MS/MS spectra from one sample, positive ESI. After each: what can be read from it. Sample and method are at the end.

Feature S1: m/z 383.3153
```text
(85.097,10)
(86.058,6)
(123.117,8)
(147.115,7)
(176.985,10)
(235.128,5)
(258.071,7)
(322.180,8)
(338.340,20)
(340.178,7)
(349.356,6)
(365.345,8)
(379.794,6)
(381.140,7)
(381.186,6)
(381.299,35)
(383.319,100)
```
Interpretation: Best ion formula, uncertain: C23H43O4+. This ion alone may not settle the call. It comes off at 453 s.

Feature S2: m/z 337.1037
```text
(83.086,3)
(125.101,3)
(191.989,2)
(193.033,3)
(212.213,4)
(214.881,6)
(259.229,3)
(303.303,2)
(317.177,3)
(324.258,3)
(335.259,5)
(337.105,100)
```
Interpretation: Best ion formula, uncertain: C18H18NaO5+. This ion alone may not settle the call. It comes off at 455 s.

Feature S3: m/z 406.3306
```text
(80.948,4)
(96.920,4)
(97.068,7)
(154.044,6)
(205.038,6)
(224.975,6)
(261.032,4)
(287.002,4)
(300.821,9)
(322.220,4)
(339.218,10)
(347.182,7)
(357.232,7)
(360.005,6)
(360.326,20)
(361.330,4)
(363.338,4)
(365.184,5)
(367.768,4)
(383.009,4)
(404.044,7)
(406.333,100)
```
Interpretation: Best ion formula, uncertain: C25H44NO3+. A better scan would help confirm this. It comes off at 456 s.

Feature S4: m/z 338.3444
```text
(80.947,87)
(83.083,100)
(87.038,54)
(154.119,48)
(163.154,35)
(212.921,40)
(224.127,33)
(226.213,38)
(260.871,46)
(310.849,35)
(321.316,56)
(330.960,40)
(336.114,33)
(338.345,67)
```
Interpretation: Best ion formula, uncertain: C22H44NO+. A better scan would help confirm this. It comes off at 457 s.

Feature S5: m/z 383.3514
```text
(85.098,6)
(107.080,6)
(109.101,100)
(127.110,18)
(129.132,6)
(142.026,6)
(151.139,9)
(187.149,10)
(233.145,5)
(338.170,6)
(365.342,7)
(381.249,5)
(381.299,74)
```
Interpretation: Composition C24H47O3+; not identified further. A better scan would help confirm this. It comes off at 461 s.
Peak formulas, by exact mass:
  365.342 C24H45O2+ (loss of H2O)
  187.149 C14H19+
  109.101 C8H13+

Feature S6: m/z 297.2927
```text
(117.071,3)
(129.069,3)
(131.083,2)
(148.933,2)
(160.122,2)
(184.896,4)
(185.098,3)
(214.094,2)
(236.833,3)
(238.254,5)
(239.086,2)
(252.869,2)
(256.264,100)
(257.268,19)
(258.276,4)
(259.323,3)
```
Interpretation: Best ion formula, uncertain: C18H37N2O+. A better scan would help confirm this. It comes off at 468 s.
Peak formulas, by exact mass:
  256.264 C16H34NO+ (loss of C2H3N)
  238.254 C16H32N+ (loss of C2H5NO)

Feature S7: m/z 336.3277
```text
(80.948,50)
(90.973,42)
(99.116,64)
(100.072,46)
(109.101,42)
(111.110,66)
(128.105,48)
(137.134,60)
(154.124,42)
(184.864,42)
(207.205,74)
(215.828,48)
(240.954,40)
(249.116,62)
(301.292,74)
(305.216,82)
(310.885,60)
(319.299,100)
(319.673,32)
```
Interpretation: Best ion formula, uncertain: C22H42NO+. Some main peaks are unassigned, so the spectrum may be mixed. It comes off at 471 s.

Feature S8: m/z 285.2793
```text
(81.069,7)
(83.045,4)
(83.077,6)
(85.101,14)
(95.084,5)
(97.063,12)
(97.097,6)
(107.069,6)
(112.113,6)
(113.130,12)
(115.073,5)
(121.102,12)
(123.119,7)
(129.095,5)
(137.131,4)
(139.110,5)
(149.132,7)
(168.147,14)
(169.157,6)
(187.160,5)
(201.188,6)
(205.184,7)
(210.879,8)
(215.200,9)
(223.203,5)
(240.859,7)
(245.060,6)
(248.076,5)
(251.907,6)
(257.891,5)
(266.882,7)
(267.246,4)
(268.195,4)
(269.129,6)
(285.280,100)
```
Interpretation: Best ion formula, uncertain: C18H37O2+. It comes off at 482 s.

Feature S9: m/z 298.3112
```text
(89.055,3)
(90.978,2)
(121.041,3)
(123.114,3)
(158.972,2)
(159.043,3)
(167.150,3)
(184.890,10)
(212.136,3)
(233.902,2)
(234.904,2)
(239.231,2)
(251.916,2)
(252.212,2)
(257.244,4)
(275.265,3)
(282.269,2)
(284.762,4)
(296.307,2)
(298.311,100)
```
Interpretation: Best ion formula, uncertain: C19H40NO+. It comes off at 486 s.

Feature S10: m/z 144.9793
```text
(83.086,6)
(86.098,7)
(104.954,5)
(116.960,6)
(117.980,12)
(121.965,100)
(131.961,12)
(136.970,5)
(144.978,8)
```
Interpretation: Likely inorganic or metal-containing ion. It comes off at 489 s.

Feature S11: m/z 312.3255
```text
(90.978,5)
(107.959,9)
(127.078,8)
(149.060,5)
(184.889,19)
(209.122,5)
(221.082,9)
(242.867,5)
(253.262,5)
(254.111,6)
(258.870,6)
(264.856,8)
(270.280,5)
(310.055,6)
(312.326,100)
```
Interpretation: Best ion formula, uncertain: C20H42NO+. A better scan would help confirm this. It comes off at 489 s.

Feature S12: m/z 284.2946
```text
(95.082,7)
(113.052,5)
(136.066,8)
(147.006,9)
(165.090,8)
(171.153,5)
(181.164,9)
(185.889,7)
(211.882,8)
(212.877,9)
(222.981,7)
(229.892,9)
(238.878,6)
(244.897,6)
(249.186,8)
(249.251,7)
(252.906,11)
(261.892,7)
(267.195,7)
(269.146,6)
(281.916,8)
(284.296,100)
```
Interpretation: Best ion formula, uncertain: C18H38NO+. It comes off at 491 s.

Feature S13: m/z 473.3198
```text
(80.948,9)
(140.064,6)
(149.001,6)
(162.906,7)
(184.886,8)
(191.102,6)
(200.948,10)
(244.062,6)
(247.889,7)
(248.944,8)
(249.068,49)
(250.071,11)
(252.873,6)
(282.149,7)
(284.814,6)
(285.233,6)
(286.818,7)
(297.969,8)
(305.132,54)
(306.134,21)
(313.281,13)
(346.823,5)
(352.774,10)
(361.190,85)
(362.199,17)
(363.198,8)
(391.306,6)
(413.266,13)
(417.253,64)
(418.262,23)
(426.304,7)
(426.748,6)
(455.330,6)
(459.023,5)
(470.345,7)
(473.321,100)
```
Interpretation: Ion C29H46O3P+, likely [M+H]+ of C29H45O3P; structure open. It comes off at 493 s.
Structure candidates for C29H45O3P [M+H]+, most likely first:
  CC(C)(C)c1ccc(OP(C)(=O)Oc2ccc(C(C)(C)C)cc2C(C)(C)C)c(C(C)(C)C)c1: 25%
  bis(2,4-ditert-butylphenyl) methyl phosphite, COP(Oc1ccc(C(C)(C)C)cc1C(C)(C)C)Oc1ccc(C(C)(C)C)cc1C(C)(C)C: 14%
  Cc1cc(C(C)(C)C)c(OP(O)Oc2ccc(C(C)(C)C)cc2C(C)(C)C)c(C(C)(C)C)c1: 11%
  none of these: 50%
Peak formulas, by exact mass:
  473.321 C29H46O3P+ precursor
  417.253 C25H38O3P+ (loss of C4H8)
  361.190 C21H30O3P+
  305.132 C17H22O3P+
  249.068 C13H14O3P+

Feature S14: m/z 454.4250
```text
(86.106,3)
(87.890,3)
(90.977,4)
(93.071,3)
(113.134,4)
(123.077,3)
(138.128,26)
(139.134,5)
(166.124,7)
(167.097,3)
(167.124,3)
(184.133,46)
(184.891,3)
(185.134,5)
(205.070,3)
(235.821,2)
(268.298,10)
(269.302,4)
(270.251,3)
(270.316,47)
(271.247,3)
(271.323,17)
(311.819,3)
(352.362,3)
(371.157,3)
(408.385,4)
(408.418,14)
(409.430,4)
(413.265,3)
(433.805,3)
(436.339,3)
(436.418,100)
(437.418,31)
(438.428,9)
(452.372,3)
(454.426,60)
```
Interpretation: Tentatively 10-(octadecylamino)-10-oxodecanoic acid, CCCCCCCCCCCCCCCCCCNC(=O)CCCCCCCCC(=O)O or a related isomer (C28H55NO3, [M+H]+). It comes off at 494 s.
Structure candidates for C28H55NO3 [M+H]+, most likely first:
  10-(octadecylamino)-10-oxodecanoic acid, CCCCCCCCCCCCCCCCCCNC(=O)CCCCCCCCC(=O)O: 65%
  none of these: 35%
Peak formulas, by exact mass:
  454.426 C28H56NO3+ precursor
  436.418 C28H54NO2+ (loss of H2O)
  408.418 C27H54NO+ (loss of CH2O2)
  270.316 C18H40N+
  268.298 C18H38N+
  184.133 C10H18NO2+
  138.128 C9H16N+

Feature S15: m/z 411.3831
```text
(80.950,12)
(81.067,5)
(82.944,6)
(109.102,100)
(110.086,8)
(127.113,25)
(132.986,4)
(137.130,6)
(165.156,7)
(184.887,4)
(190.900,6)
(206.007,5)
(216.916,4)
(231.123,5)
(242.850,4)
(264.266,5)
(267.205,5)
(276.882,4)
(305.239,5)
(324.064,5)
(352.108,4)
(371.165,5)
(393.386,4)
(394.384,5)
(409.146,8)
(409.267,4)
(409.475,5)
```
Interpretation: Ion C26H51O3+, likely [M+H]+ of C26H50O3; structure open. It comes off at 495 s.
Peak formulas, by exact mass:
  109.102 C8H13+

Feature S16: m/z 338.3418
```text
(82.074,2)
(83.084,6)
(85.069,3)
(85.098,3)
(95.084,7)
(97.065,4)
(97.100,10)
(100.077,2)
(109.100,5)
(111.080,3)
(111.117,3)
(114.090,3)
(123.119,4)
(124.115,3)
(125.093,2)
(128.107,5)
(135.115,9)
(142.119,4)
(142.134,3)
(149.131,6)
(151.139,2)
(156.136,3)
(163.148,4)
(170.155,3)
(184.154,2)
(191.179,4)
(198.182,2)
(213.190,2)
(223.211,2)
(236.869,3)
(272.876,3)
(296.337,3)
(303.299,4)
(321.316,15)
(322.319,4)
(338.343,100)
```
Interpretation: Ion C22H44NO+, likely [M+H]+ of C22H43NO; structure open. It comes off at 495 s.

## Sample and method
Sample origin: Homo sapiens
Instrument: impact
Preparation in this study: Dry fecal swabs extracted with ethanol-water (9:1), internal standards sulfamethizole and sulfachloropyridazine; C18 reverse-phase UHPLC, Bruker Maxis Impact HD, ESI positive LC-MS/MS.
Sample metadata: extract: ethanol-water (9:1); method: C18 reverse phase, ESI positive, Maxis Impact HD; time: day 18; clinical group: healthy; material: feces
Title: Malawi Legume Study
MassIVE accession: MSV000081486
